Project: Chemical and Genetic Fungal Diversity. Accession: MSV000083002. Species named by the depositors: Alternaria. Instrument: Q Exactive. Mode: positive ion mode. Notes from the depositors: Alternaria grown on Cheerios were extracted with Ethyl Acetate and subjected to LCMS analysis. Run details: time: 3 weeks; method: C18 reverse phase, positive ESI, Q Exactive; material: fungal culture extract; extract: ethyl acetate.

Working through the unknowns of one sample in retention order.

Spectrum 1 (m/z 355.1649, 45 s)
(194.1174,100) C11H16NO2+
(162.0547,96) C9H8NO2+
(176.0704,46) C10H10NO2+
(355.1644,45) C20H23N2O4+ precursor
(149.0596,26) C9H9O2+
(95.0855,25) C7H11+
(164.1067,21) C10H14NO+
(81.0698,21) C6H9+
(190.0862,20) C11H12NO2+
(192.1014,19) C11H14NO2+
(178.0862,18) C10H12NO2+
(109.1012,14) C8H13+
(67.0544,13) C5H7+
(263.2362,13)
(58.0654,12) C3H8N+
(245.2258,12)
(291.0100,11)
(69.0699,10) C5H9+
(107.0488,10) C7H7O+
(97.1010,9) C7H13+
(123.0438,9) C7H7O2+
(164.0699,9) C9H10NO2+
(123.1167,8) C9H15+
(146.0595,8) C9H8NO+
(121.1009,8) C9H13+
(337.2730,8)
(57.0700,8) C4H9+
(134.0598,7) C8H8NO+
-> Likely formula C20H22N2O4 ([M+H]+, ion C20H23N2O4+).

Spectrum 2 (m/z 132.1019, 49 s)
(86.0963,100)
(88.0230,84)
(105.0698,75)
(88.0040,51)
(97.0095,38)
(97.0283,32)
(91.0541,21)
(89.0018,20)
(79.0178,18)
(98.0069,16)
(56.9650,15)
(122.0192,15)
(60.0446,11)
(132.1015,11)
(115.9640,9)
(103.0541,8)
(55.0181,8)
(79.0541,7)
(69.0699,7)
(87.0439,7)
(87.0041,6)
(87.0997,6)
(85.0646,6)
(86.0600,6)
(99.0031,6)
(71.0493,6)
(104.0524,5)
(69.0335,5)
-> [M+H]+ of C6H13NO2; a weak lead is Leucine, CC(C)CC(N)C(=O)O or something close to it. Much of the strong signal is not assigned to this ion.

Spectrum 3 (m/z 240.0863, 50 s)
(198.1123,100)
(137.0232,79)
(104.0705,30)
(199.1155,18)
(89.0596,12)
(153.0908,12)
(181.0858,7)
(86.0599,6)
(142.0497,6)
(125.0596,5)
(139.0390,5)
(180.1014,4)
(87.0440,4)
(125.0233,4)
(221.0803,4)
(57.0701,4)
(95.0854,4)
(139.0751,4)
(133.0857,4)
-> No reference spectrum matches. No formula scored well. Small ions: 153.0908 C9H13O2+, 142.0497 C6H8NO3+, 104.0705 C4H10NO2+, 89.0596 C4H9O2+, 86.0599 C4H8NO+.

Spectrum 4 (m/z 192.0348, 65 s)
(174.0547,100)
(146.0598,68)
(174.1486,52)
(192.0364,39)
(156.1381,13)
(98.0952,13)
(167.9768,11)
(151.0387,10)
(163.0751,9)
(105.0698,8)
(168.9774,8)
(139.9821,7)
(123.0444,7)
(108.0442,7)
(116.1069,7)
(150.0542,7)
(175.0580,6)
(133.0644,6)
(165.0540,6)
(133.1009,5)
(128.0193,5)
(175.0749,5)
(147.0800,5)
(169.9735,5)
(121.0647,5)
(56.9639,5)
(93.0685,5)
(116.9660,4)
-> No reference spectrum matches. No formula scored well.

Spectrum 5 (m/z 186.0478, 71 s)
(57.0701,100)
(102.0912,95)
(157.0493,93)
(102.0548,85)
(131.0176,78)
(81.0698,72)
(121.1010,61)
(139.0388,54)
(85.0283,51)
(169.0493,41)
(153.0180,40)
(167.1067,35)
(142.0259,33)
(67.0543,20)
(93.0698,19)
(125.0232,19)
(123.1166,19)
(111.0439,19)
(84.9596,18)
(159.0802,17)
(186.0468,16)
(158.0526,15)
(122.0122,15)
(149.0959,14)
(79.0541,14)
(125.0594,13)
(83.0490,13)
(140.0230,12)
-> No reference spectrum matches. No formula scored well.

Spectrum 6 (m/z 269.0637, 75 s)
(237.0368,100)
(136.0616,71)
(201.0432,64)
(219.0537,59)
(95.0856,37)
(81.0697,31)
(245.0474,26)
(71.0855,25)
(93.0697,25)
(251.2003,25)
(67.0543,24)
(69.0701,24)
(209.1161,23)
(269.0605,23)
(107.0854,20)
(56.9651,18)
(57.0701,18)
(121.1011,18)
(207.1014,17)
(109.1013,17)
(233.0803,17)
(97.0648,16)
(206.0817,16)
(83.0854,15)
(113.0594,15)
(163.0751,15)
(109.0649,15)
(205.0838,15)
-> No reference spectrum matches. No formula scored well. Neutral losses: CH4O to 237.0368. Small ions: 136.0616 C5H6N5+, 113.0594 C6H9O2+, 109.0649 C7H9O+, 107.0854 C8H11+, 97.0648 C6H9O+, 95.0856 C7H11+, 93.0697 C7H9+, 83.0854 C6H11+, 81.0697 C6H9+, 71.0855 C5H11+, 69.0701 C5H9+, 67.0543 C5H7+, 57.0701 C4H9+.

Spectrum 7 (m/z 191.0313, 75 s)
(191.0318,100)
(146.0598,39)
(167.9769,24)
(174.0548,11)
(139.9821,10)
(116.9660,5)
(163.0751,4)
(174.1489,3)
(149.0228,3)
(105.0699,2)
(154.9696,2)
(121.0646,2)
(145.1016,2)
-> Ion formula C8H8NaO4+; adduct and structure open. This ion alone may not settle the call.

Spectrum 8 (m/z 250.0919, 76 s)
(201.0391,100) C8H9O6+ (loss of CH7NO)
(141.0180,94) C6H5O4+
(191.0700,48)
(205.0853,37)
(221.0802,26)
(157.0491,24) C7H9O4+ (loss of C2H7NO3)
(173.0443,21) C7H9O5+ (loss of C2H7NO2)
(233.0818,20)
(208.0932,20)
(177.0907,19)
(203.0708,17)
(95.0854,15) C7H11+
(113.0230,15) C5H5O3+
(81.0697,15) C6H9+
(109.1010,13) C8H13+
(124.0733,12)
(200.1459,12)
(93.0697,12) C7H9+
(119.0853,11)
(86.0599,11) C4H8NO+
(175.0748,10)
(147.0801,10)
(107.0856,10) C8H11+
(135.0803,10)
(116.1068,10) C6H14NO+
(83.0490,10) C5H7O+
(163.0748,9)
(226.9230,9)
-> Tentative composition C9H16NO7+.

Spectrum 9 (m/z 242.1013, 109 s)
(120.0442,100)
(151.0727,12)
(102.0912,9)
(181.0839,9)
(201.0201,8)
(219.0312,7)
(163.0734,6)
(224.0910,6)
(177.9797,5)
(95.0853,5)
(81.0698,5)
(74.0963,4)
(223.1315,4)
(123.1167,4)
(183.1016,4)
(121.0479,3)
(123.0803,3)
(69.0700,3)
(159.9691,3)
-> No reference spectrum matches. Candidate ion formulas, none certain: C11H16NO5+ 0.69. Top candidate: [M+H]+ of C11H15NO5. Under C11H16NO5+: peaks explained: 224.0910 C11H14NO4+, 120.0442 C7H6NO+, 102.0912 C5H12NO+, 95.0853 C7H11+, 81.0698 C6H9+, 74.0963 C4H12N+.

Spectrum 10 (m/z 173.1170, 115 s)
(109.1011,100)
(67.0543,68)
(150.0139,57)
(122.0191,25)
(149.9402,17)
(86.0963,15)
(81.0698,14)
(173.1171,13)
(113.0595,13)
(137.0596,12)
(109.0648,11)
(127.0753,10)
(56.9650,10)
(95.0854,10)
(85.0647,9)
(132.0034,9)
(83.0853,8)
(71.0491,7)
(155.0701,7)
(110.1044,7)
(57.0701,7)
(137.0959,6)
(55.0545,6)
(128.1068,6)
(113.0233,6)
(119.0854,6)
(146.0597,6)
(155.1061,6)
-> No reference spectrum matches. No formula scored well. Neutral losses: C2H6O to 127.0753, CH2O2 + H2O to 109.1011. Small ions: 155.1061 C9H15O2+, 128.1068 C7H14NO+, 127.0753 C7H11O2+, 113.0595 C6H9O2+, 109.1011 C8H13+, 95.0854 C7H11+, 85.0647 C5H9O+, 83.0853 C6H11+, 81.0698 C6H9+, 71.0491 C4H7O+, 67.0543 C5H7+, 57.0701 C4H9+, 55.0545 C4H7+.

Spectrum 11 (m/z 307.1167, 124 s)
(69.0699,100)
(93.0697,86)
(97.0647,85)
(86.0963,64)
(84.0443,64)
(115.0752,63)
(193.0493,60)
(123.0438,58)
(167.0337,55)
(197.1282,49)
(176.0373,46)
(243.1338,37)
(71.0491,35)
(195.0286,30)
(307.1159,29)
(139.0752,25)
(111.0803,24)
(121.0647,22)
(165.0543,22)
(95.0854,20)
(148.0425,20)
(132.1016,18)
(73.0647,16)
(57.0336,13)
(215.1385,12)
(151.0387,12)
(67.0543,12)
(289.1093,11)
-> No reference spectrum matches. No formula scored well. Small ions: 139.0752 C8H11O2+, 132.1016 C6H14NO2+, 123.0438 C7H7O2+, 121.0647 C8H9O+, 115.0752 C6H11O2+, 111.0803 C7H11O+, 97.0647 C6H9O+, 95.0854 C7H11+, 93.0697 C7H9+, 86.0963 C5H12N+, 84.0443 C4H6NO+, 73.0647 C4H9O+, 71.0491 C4H7O+, 69.0699 C5H9+, 67.0543 C5H7+, 57.0336 C3H5O+.

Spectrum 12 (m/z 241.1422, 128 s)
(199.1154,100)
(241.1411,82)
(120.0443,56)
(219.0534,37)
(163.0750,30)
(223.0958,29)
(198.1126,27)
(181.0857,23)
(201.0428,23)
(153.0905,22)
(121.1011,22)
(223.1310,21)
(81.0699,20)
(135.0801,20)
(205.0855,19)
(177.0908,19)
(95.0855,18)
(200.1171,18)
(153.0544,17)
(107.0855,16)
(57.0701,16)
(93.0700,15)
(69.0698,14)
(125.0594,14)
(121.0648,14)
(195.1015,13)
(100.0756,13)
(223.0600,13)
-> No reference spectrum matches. No formula scored well. Neutral losses: H2O to 223.1310, C2H6O to 195.1015, C6H10O4 to 95.0855. Small ions: 153.0544 C8H9O3+, 135.0801 C9H11O+, 125.0594 C7H9O2+, 121.1011 C9H13+, 121.0648 C8H9O+, 107.0855 C8H11+, 95.0855 C7H11+, 93.0700 C7H9+, 81.0699 C6H9+, 69.0698 C5H9+, 57.0701 C4H9+.

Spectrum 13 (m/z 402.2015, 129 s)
(178.0860,100) C10H12NO2+
(402.2016,59) C21H28N3O5+ precursor
(194.0809,23) C10H12NO3+
(121.0281,20) C7H5O2+
(137.0231,11) C7H5O3+
(208.0963,7) C11H14NO3+
(179.0891,6)
(282.1809,5) C14H24N3O3+
(266.1868,5) C14H24N3O2+
-> Tentative composition C21H28N3O5+. Likely class: Benzene and substituted derivatives.

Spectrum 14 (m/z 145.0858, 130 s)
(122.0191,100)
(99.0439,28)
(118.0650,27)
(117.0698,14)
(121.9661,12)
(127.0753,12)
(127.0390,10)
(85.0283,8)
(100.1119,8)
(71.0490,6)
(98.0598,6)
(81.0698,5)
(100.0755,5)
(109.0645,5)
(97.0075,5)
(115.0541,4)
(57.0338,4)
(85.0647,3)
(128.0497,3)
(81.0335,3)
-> Likely formula C7H12O3 ([M+H]+, ion C7H13O3+). Much of the strong signal is not assigned to this ion.

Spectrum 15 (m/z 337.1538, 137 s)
(337.1545,100) C20H21N2O3+ precursor
(230.1046,68) C13H14N2O2+•
(215.0813,52) C12H11N2O2+
(107.0490,45) C7H7O+
(322.1308,21) C19H18N2O3+•
(240.9664,13)
(121.0281,12) C7H5O2+
(231.1116,10) C13H15N2O2+
(296.1264,9)
(226.9510,6)
(216.0876,6)
(95.0489,5) C6H7O+
(81.0697,5) C6H9+
(95.0852,5) C7H11+
(102.0912,4) C5H12NO+
(272.0804,4)
(212.9718,4)
(148.0756,4) C9H10NO+
(291.0880,4)
(318.1339,4)
(203.0345,2)
(269.1048,2)
(176.0704,2)
(174.0906,2)
(67.0543,2)
(69.0698,2)
-> Likely formula C20H20N2O3 ([M+H]+, ion C20H21N2O3+).

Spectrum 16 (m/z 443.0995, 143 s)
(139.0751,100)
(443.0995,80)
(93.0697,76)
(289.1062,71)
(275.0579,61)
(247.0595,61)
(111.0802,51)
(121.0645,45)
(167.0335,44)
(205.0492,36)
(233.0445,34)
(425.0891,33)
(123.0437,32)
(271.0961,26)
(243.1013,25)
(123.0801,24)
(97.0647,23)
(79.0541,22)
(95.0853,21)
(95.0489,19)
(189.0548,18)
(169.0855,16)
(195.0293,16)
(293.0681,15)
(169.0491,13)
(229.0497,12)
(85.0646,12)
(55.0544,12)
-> Likely metal adduct ion.

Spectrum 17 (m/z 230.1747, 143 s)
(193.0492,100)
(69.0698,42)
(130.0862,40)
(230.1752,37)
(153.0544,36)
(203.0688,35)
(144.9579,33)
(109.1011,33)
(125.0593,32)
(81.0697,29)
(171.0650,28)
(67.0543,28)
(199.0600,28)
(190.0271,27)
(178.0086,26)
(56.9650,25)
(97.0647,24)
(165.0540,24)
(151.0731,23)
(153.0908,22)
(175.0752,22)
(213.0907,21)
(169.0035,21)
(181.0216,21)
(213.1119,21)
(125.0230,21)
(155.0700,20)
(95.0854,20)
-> Tentative composition C12H24NO3+.

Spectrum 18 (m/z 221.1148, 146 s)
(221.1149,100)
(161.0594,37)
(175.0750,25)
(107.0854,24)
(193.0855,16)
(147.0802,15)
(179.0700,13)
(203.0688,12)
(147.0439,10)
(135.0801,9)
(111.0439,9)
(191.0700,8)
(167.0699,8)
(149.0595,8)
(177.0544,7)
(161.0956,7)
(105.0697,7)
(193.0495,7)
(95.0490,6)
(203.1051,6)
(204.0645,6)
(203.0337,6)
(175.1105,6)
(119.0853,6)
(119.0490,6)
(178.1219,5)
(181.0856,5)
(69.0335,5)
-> Tentative composition C11H18NaO3+. This spectrum alone may not be enough to confirm it.

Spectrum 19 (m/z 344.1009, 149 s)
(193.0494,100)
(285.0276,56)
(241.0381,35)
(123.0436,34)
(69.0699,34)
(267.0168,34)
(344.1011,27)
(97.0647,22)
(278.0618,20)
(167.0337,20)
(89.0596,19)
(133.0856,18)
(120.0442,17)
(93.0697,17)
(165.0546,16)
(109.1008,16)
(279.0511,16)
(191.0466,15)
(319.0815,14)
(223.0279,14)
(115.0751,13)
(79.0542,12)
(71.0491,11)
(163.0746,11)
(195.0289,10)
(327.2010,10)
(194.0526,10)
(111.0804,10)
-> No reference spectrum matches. No formula scored well. Neutral losses: C3H9N to 285.0276. Small ions: 133.0856 C6H13O3+, 123.0436 C7H7O2+, 115.0751 C6H11O2+, 111.0804 C7H11O+, 109.1008 C8H13+, 97.0647 C6H9O+, 93.0697 C7H9+, 89.0596 C4H9O2+, 79.0542 C6H7+, 71.0491 C4H7O+, 69.0699 C5H9+.
